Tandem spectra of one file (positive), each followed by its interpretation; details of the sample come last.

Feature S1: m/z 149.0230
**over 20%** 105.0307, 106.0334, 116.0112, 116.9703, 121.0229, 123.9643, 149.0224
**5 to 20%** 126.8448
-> Best ion formula, uncertain: C8H5O3+. A better scan would help confirm this. Retention 8.5 min.

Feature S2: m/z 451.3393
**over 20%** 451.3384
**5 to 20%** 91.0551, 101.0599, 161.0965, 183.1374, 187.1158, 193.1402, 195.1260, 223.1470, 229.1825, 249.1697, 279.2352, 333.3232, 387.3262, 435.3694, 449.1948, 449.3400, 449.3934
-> Best ion formula, uncertain: C25H48NaO5+. This ion alone may not settle the call. Retention 8.6 min.

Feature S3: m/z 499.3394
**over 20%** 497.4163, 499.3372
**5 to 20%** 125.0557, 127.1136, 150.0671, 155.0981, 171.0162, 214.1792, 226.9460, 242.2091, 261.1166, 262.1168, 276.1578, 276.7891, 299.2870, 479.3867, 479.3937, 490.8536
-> Best ion formula, uncertain: C29H48NaO5+. This ion alone may not settle the call. Retention 9.3 min.

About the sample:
Organism or sample type: Homo sapiens
MS platform: maXis
Preparation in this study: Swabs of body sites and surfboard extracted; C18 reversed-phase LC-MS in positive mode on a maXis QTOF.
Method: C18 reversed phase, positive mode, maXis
Material: skin swab: Hand
Project: Surferbiome Ireland
